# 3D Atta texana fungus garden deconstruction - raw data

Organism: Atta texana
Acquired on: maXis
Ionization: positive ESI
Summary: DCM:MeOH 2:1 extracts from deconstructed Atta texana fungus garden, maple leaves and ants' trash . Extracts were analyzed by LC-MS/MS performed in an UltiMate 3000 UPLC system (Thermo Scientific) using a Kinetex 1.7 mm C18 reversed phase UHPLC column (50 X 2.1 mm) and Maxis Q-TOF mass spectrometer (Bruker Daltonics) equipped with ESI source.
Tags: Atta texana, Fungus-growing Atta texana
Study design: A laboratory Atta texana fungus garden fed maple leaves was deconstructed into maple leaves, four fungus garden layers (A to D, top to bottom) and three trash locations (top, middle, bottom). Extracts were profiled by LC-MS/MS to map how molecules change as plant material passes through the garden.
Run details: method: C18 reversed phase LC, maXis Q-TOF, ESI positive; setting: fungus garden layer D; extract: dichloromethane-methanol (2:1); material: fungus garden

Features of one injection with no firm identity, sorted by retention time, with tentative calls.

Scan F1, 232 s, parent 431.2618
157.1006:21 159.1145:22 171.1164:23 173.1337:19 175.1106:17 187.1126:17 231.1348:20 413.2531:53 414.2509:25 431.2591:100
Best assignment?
Composition C20H40NaO8+; not identified further. A better scan would help confirm this.

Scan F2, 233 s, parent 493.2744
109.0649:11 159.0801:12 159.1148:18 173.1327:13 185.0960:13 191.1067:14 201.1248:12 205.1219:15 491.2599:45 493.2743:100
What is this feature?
Ion formula probably C25H42NaO8+. A better scan would help confirm this.
Peaks: 493.2743 = C25H42NaO8+ (precursor) | 205.1219 = C13H17O2+ | 201.1248 = C12H18NaO+ | 191.1067 = C12H15O2+ | 185.0960 = C13H13O+ | 173.1327 = C13H17+ | 159.0801 = C11H11O+ | 109.0649 = C7H9O+

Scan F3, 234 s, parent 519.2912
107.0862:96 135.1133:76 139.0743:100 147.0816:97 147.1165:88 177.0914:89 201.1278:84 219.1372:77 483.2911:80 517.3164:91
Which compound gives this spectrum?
Ion formula probably C27H44NaO8+. A better scan would help confirm this.
Peaks: 219.1372 = C14H19O2+ | 201.1278 = C14H17O+ | 177.0914 = C11H13O2+ | 147.1165 = C11H15+ | 139.0743 = C8H11O2+ | 107.0862 = C8H11+

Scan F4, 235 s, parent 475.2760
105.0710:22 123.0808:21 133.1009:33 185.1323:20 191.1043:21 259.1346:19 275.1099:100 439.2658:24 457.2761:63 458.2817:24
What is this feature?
Low-mass fragments fit 133.1009 C10H13+, 123.0808 C8H11O+.

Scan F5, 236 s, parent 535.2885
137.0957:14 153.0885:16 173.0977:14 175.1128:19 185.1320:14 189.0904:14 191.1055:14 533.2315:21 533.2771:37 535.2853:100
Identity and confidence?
Unassigned.

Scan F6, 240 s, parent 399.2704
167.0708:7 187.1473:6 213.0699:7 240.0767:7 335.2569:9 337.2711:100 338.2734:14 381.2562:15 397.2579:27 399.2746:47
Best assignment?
Ion formula probably C20H40NaO6+. A better scan would help confirm this.
Peaks: 399.2746 = C20H40NaO6+ (precursor) | 337.2711 = C19H38NaO3+ | 335.2569 = C19H36NaO3+ | 187.1473 = C14H19+ | 167.0708 = C9H11O3+

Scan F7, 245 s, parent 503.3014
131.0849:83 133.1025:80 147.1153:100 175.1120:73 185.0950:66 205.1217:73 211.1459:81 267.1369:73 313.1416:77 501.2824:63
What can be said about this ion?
Ion formula probably C29H43O7+. A better scan would help confirm this.

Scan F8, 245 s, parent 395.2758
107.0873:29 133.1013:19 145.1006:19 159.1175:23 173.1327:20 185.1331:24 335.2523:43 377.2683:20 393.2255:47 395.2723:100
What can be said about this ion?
Low-mass fragments fit 173.1327 C13H17+, 159.1175 C12H15+, 145.1006 C11H13+, 133.1013 C10H13+.

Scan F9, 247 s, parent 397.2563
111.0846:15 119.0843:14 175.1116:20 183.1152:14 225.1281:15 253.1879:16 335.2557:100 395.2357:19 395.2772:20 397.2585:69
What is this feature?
Ion formula probably C22H37O6+. A better scan would help confirm this.

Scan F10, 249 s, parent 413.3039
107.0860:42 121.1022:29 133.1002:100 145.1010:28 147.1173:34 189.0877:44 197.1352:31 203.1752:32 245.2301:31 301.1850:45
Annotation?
Ion formula probably C27H41O3+.

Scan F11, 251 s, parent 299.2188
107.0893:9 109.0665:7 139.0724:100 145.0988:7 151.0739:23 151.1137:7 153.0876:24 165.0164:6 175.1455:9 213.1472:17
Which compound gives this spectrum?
Ion C13H27N6O2+, likely [M+H]+ of C13H26N6O2; structure open. A better scan would help confirm this.
Structure candidates for C13H26N6O2 [M+H]+, most likely first: 2-N,4-N-bis(butoxymethyl)-1,3,5-triazine-2,4,6-triamine, CCCCOCNc1nc(N)nc(NCOCCCC)n1, p=38% | 2-N,2-N-bis(butoxymethyl)-1,3,5-triazine-2,4,6-triamine, CCCCOCN(COCCCC)c1nc(N)nc(N)n1, p=20% | something else, p=42%
Peaks: 151.0739 = C7H9N3O+•

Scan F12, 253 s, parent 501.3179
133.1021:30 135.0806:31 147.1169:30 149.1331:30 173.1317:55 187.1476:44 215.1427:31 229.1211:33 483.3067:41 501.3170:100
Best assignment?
Ion formula probably C28H46NaO6+. A better scan would help confirm this.
Peaks: 501.3170 = C28H46NaO6+ (precursor) | 483.3067 = C28H44NaO5+ | 229.1211 = C15H17O2+ | 215.1427 = C15H19O+ | 187.1476 = C14H19+ | 173.1317 = C13H17+ | 149.1331 = C11H17+ | 147.1169 = C11H15+ | 135.0806 = C9H11O+ | 133.1021 = C10H13+

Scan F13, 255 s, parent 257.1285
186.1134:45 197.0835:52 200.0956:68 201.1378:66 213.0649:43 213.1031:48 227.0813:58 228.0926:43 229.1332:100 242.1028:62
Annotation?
Composition C15H17N2O2+; not identified further. A better scan would help confirm this.

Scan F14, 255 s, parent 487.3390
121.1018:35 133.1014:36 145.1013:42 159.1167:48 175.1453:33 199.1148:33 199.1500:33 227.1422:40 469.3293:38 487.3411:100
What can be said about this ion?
Ion formula probably C30H47O5+. A better scan would help confirm this.
Peaks: 487.3411 = C30H47O5+ (precursor) | 469.3293 = C30H45O4+ | 227.1422 = C16H19O+ | 159.1167 = C12H15+ | 145.1013 = C11H13+ | 133.1014 = C10H13+ | 121.1018 = C9H13+

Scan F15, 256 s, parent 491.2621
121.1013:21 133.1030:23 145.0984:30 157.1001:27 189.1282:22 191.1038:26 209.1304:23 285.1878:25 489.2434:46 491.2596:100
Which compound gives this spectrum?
Low-mass fragments fit 121.1013 C9H13+.
